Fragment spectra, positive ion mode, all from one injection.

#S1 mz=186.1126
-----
	(57.0702, 10000) = C4H9+
	(102.0914, 9351) = C5H12NO+ loss of C4H4O2
	(102.0551, 8999) = C4H8NO2+ loss of C5H8O
	(85.0285, 4783) = C4H5O2+
	(85.0648, 1208) = C5H9O+
	(121.1012, 742)
	(81.0699, 551) = C6H9+
	(167.1066, 487)
	(145.0649, 405)
-----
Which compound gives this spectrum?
C9H16NO3+; most likely C9H15NO3 as [M+H]+. No structure assigned. Confidence 0.82. It comes off at 2.9 min.
Possible structures for C9H15NO3 [M+H]+ (probability): CC(=O)CC(=O)NC(=O)CC(C)C (in silico): 7%; 2-methyl-N-(3-oxobutanoyl)butanamide, CCC(C)C(=O)NC(=O)CC(C)=O: 6%; N-(3-oxobutanoyl)pentanamide, CCCCC(=O)NC(=O)CC(C)=O: 4%; not listed: 83%

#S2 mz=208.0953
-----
	(120.0808, 10000) = C8H10N+ loss of CH5NaO3
	(166.0862, 3845) = C9H12NO2+ loss of H3NaO
	(124.0733, 3308) = C5H11NNaO+ loss of C4H4O2
	(208.0951, 2798) = precursor
	(162.0909, 1991)
	(135.0441, 1942) = C8H7O2+ loss of CH8NNaO
	(107.0104, 1771) = C4H4NaO2+
	(84.9597, 1617)
	(108.0444, 1047) = C6H6NO+
	(191.1065, 1013)
-----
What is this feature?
Best ion formula, uncertain: C9H15NNaO3+. This spectrum alone may not be enough to confirm it. Confidence 0.71. It comes off at 2.9 min.

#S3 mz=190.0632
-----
	(190.0631, 10000) = precursor
	(134.0004, 2255) = C4H5ClNO2+ loss of C4H8
	(130.9895, 725) = C5H4ClO2+ loss of C3H9N
	(98.0237, 719) = C4H4NO2+ loss of C4H9Cl
	(116.9738, 693) = C4H2ClO2+ loss of C4H11N
	(57.0702, 598) = C4H9+
	(173.0364, 323) = C8H10ClO2+ loss of NH3
	(84.0808, 272) = C5H10N+
	(145.0416, 203) = C7H10ClO+ loss of CH3NO
	(154.0863, 193) = C8H12NO2+ loss of HCl
-----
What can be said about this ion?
C8H13ClNO2+; most likely C8H12ClNO2 as [M+H]+. No structure assigned. Confidence 0.86. It comes off at 2.9 min.

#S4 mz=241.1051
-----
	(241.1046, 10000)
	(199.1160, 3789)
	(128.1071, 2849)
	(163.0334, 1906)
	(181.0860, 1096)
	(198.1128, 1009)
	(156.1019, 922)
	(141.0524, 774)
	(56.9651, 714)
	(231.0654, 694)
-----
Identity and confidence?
Best ion formula, uncertain: C10H18NaO5+. This ion alone may not settle the call. It comes off at 3.0 min.

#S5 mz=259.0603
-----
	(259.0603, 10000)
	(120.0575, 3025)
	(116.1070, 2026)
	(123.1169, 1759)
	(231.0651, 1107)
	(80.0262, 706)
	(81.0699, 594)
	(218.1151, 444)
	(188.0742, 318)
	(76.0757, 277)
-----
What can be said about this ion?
Composition C14H11O5+; not identified further. This scan alone may not settle the call. It comes off at 3.0 min.

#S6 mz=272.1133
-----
	(244.1182, 10000) = C11H18NO5+ loss of CO
	(226.1075, 8564) = C11H16NO4+ loss of CH2O2
	(191.1068, 2510)
	(272.1133, 2460) = precursor
	(163.0728, 2271)
	(255.1229, 1884)
	(209.1173, 1832)
	(219.1017, 1682)
	(173.0962, 1576)
	(237.1123, 1499)
-----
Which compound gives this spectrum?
Best ion formula, uncertain: C12H18NO6+. This scan alone may not settle the call. Confidence 0.86. It comes off at 3.0 min.

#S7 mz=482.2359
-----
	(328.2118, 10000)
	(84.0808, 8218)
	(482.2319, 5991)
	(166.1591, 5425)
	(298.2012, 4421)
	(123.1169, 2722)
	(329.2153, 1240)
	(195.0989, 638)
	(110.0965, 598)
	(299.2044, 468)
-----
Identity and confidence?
Fragments with one fitting formula: 166.1591 C11H20N+, 123.1169 C9H15+, 110.0965 C7H12N+, 84.0808 C5H10N+. Often a marker: 84.0808 (lysine or pipecolate immonium); isomers are possible. Candidate ion formulas, none certain: C22H37NNaO9+ (score 0.22, explains 86%). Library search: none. It comes off at 3.0 min.

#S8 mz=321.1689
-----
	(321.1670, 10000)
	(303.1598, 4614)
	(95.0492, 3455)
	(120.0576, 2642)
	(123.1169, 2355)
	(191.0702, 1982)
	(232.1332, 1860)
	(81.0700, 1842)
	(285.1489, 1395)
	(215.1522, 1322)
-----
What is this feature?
Losses from the precursor: 2 H2O to 285.1489. Fragments with one fitting formula: 123.1169 C9H15+, 95.0492 C6H7O+, 81.0700 C6H9+. Formula: undetermined. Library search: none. It comes off at 3.0 min.

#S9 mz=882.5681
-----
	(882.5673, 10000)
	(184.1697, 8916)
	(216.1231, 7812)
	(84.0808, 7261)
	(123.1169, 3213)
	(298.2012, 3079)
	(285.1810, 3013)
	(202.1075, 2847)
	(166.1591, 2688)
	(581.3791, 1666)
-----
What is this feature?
Fragments with one fitting formula: 166.1591 C11H20N+, 123.1169 C9H15+, 84.0808 C5H10N+. Often a marker: 84.0808 (lysine or pipecolate immonium); isomers are possible. Formula: undetermined. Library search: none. It comes off at 3.0 min.

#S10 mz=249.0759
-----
	(217.0496, 10000) = C12H9O4+ loss of CH4O
	(208.0946, 3250)
	(189.0547, 3020) = C11H9O3+ loss of C2H4O2
	(124.0734, 1234)
	(218.0530, 637)
	(107.0104, 585)
	(249.0751, 503) = precursor
-----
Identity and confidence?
C13H13O5+; most likely C13H12O5 as [M+H]+. No structure assigned. Confidence 0.75. It comes off at 3.0 min.

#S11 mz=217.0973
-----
	(100.0394, 10000) = C4H6NO2+
	(175.0867, 5444) = C10H11N2O+ loss of C2H2O
	(189.0547, 4956)
	(118.0652, 2722) = C8H8N+ loss of C4H5NO2
	(72.0445, 2428) = C3H6NO+
	(157.0761, 2098) = C10H9N2+ loss of C2H4O2
	(158.0602, 1981) = C10H8NO+ loss of C2H5NO
	(130.0652, 1088) = C9H8N+ indolylmethyl (quinolinium)
	(217.1006, 865)
	(199.0868, 760) = C12H11N2O+ loss of H2O
-----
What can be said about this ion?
Likely N-Acetyl-beta-oxotryptamine, CC(=O)NCC(=O)c1c[nH]c2ccccc12 (C12H12N2O2, [M+H]+). Confidence 0.70. It comes off at 3.0 min.
Possible structures for C12H12N2O2 [M+H]+ (probability): N-Acetyl-beta-oxotryptamine, CC(=O)NCC(=O)c1c[nH]c2ccccc12: 70%; N-[(1S)-1-(1H-indol-3-yl)-2-oxoethyl]acetamide, CC(=O)NC(C=O)c1c[nH]c2ccccc12: 4%; not listed: 26%

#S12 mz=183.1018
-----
	(183.1017, 10000) = precursor
	(122.0601, 3154)
	(123.0441, 1362) = C7H7O2+ loss of C3H8O
	(165.0910, 1096) = C10H13O2+ loss of H2O
	(80.0495, 771)
	(123.0635, 703)
	(139.0755, 682) = C8H11O2+ loss of C2H4O
	(111.0441, 668) = C6H7O2+ loss of C4H8O
	(125.0598, 658) = C7H9O2+ loss of C3H6O
	(137.0962, 540) = C9H13O+ loss of CH2O2
-----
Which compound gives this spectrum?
C10H15O3+; most likely C10H14O3 as [M+H]+. No structure assigned. Confidence 0.76. It comes off at 3.1 min.

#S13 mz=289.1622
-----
	(195.0991, 10000) = C7H11N6O+ loss of C3H10O3
	(165.0884, 8638)
	(151.0728, 7197)
	(227.1251, 681) = C8H15N6O2+ loss of C2H6O2
	(249.1099, 641)
	(257.1358, 558) = C9H17N6O3+ loss of CH4O
	(196.1026, 411)
-----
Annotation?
[M+H]+ of C10H20N6O4; best candidate, uncertain: COCN(CO)c1nc(N)nc(N(COC)COC)n1. Class: Organooxygen compounds. Confidence 0.50. It comes off at 3.1 min.
Possible structures for C10H20N6O4 [M+H]+ (probability): COCN(CO)c1nc(N)nc(N(COC)COC)n1: 50%; COCNc1nc(NCOC)nc(N(CO)COC)n1: 13%; not listed: 37%

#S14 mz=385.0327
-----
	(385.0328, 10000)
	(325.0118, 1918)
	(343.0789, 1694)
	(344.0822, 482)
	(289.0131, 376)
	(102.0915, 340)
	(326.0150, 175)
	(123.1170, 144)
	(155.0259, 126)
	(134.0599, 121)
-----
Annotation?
Best ion formula, uncertain: C14H16Cl2N2NaO5+. This ion alone may not settle the call. It comes off at 3.1 min.

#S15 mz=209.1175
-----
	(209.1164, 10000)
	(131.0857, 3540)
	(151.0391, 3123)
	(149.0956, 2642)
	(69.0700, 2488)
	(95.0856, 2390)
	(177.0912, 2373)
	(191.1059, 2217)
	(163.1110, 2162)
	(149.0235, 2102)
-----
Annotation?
Losses from the precursor: H2O to 191.1059, CH4O to 177.0912, CH2O2 to 163.1110, C2H4O2 to 149.0956. Fragments with one fitting formula: 131.0857 C10H11+, 95.0856 C7H11+, 69.0700 C5H9+. Formula: undetermined. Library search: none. It comes off at 3.1 min.

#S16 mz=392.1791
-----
	(392.1792, 10000) = precursor
	(149.0234, 2299) = C8H5O3+
	(71.0856, 339) = C5H11+
	(167.0339, 290) = C8H7O4+
	(150.0268, 238)
	(57.0702, 231) = C4H9+
	(151.0728, 136) = C7H12NaO2+
	(102.0915, 120) = C5H12NO+
	(116.1070, 105) = C6H14NO+
-----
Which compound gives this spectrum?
C17H27N3NaO6+; most likely C17H27N3O6 as [M+Na]+. No structure assigned. This ion alone may not settle the call. Confidence 0.80. It comes off at 3.2 min.

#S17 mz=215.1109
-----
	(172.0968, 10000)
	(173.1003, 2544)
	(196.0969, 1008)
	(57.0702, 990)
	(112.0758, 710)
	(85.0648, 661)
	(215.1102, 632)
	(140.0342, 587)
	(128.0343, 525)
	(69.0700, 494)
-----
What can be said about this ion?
Composition C10H16NO4+; not identified further. The selected precursor is its M+1 isotope peak. Confidence 0.98. It comes off at 3.2 min.

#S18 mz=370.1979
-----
	(128.1071, 10000) = C7H14NO+
	(86.0965, 4270) = C5H12N+
	(156.1020, 2113) = C8H14NO2+
	(215.1028, 1208) = C9H15N2O4+
	(147.0653, 1030) = C6H11O4+
	(129.0546, 790) = C6H9O3+
	(101.0598, 451) = C5H9O2+
	(129.1105, 440)
	(111.0441, 416) = C6H7O2+
-----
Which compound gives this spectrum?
C17H28N3O6+; most likely C17H27N3O6 as [M+H]+. No structure assigned. Confidence 0.86. It comes off at 3.2 min.

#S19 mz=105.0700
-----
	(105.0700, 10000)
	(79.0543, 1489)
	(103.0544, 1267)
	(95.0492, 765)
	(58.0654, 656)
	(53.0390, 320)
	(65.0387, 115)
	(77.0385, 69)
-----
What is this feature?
Composition C8H9+; not identified further. It comes off at 3.2 min.

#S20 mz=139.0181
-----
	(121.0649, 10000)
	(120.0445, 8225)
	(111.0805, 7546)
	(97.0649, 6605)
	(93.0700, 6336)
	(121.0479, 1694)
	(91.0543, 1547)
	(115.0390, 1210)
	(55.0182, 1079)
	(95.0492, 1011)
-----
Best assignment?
Formula: undetermined. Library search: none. It comes off at 3.2 min.

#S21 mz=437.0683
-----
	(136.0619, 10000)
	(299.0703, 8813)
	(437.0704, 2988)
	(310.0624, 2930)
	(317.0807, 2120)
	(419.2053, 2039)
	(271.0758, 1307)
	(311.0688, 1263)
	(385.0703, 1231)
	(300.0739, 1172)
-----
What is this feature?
Fragments with one fitting formula: 136.0619 C5H6N5+. Often a marker: 136.0619 (protonated adenine); isomers are possible. Formula: undetermined. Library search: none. It comes off at 3.2 min.

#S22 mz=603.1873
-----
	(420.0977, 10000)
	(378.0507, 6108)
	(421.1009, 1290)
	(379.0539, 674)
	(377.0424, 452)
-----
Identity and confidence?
Best ion formula, uncertain: C28H34NaO13+. The selected precursor is its M+2 isotope peak. Confidence 0.67. It comes off at 3.3 min.

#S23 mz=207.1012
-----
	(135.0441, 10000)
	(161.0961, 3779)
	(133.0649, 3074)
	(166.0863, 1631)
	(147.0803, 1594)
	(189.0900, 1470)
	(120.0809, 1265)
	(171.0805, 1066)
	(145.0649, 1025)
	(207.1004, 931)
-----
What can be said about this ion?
Losses from the precursor: H2O to 189.0900, 2 H2O to 171.0805, CH2O2 to 161.0961, C2H4O2 to 147.0803. Candidate ion formulas, none certain: C12H15O3+ (score 0.86, explains 59%). Under C12H15O3+: fragments: 171.0805 C12H11O+, 161.0961 C11H13O+, 147.0803 C10H11O+, 145.0649 C10H9O+, 135.0441 C8H7O2+, 133.0649 C9H9O+. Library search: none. It comes off at 3.3 min.

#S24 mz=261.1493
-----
	(120.0575, 10000) = C8H8O+•
	(123.1169, 3059) = C9H15+
	(261.1497, 2986) = precursor
	(80.0262, 1377) = C5H4O+•
	(122.0546, 1136)
	(81.0700, 994) = C6H9+
	(216.0180, 688)
	(205.0860, 525) = C12H13O3+ loss of C4H8
	(177.0911, 498) = C11H13O2+ loss of C5H8O
-----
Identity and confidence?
Best ion formula, uncertain: C16H21O3+. This scan alone may not settle the call. Confidence 0.75. It comes off at 3.3 min.

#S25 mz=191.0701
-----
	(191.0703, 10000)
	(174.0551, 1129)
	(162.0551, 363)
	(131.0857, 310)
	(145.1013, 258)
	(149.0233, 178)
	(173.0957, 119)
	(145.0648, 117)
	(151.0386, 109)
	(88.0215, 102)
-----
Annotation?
Best ion formula, uncertain: C11H11O3+. This scan alone may not settle the call. It comes off at 3.3 min.

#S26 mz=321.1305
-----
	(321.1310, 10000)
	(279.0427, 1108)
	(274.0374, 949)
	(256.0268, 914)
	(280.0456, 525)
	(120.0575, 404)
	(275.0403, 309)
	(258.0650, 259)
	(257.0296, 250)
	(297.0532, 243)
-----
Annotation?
Formula: undetermined. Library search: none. It comes off at 3.3 min.

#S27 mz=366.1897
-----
	(184.0968, 10000) = C9H14NO3+
	(183.1017, 6318) = C10H15O3+
	(210.1126, 4485) = C11H16NO3+
	(154.0500, 4172) = C7H8NO3+
	(151.0728, 2627)
	(196.0970, 1482) = C10H14NO3+
	(139.0737, 1284)
	(167.0704, 604) = C9H11O3+
	(185.1003, 602)
	(168.0652, 424) = C8H10NO3+
-----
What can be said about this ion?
Best ion formula, uncertain: C19H28NO6+. This scan alone may not settle the call. Confidence 0.54. It comes off at 3.3 min.

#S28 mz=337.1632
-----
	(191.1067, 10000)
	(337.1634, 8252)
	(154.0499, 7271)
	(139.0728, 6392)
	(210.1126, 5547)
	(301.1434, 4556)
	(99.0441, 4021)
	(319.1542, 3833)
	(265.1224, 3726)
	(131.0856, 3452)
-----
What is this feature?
Losses from the precursor: 2 H2O to 301.1434. Fragments with one fitting formula: 131.0856 C10H11+, 99.0441 C5H7O2+. Formula: undetermined. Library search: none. It comes off at 3.3 min.

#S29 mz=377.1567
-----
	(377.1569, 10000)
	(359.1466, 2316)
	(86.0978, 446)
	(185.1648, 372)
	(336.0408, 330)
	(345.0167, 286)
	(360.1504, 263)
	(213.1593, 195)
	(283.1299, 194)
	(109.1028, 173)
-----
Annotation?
Losses from the precursor: H2O to 359.1466. Formula: undetermined. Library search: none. It comes off at 3.3 min.

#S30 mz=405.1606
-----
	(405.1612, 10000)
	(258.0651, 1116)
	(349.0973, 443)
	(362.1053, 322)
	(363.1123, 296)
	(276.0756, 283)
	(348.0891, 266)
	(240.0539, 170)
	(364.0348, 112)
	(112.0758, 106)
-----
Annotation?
Losses from the precursor: C4H8 to 349.0973. Fragments with one fitting formula: 112.0758 C6H10NO+. Formula: undetermined. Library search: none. It comes off at 3.3 min.

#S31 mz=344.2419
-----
	(102.0915, 10000) = C5H12NO+
	(258.0650, 8755)
	(344.2431, 7598) = precursor
	(123.1169, 2330) = C9H15+
	(276.0756, 2268)
	(281.0809, 2130)
	(135.0805, 1681) = C9H11O+
	(240.0541, 1105)
	(244.1544, 1075) = C12H22NO4+
	(165.0758, 1061) = C6H13O5+
-----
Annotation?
C18H34NO5+; most likely C18H33NO5 as [M+H]+. No structure assigned. This scan alone may not settle the call. Confidence 0.81. It comes off at 3.3 min.

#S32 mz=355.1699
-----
	(293.1334, 10000) = C10H18N6NaO3+ loss of C2H6O2
	(355.1699, 1225) = precursor
	(325.1594, 991) = C11H22N6NaO4+ loss of CH2O
	(217.0810, 833)
	(294.1360, 632)
	(249.1071, 568) = C8H14N6NaO2+
	(263.1230, 470) = C9H16N6NaO2+ loss of C3H8O3
	(207.1138, 411)
-----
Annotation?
Best ion formula, uncertain: C12H24N6NaO5+. Confidence 0.67. It comes off at 3.3 min.
Possible structures for C12H24N6O5 [M+Na]+ (probability): COCN(COC)c1nc(NCO)nc(N(COC)COC)n1: 20%; COCNc1nc(N(CO)COC)nc(N(COC)COC)n1: 15%; not listed: 65%

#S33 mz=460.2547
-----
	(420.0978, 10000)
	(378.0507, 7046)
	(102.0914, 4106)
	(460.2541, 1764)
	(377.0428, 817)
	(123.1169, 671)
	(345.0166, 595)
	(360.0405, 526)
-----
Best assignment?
Best ion formula, uncertain: C22H38NO9+. This scan alone may not settle the call. Some main peaks are unassigned, so the spectrum may be mixed. It comes off at 3.3 min.

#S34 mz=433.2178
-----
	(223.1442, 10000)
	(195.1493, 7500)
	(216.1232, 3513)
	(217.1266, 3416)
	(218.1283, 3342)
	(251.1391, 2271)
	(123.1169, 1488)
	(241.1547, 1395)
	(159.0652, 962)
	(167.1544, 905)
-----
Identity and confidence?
Fragments with one fitting formula: 167.1544 C10H19N2+, 159.0652 C7H11O4+, 123.1169 C9H15+. Formula: undetermined. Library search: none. It comes off at 3.3 min.

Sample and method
Organism: Alternaria
Mass spectrometer: Q Exactive
This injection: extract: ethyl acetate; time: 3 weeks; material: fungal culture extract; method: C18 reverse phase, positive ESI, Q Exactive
Data set: Chemical and Genetic Fungal Diversity
MassIVE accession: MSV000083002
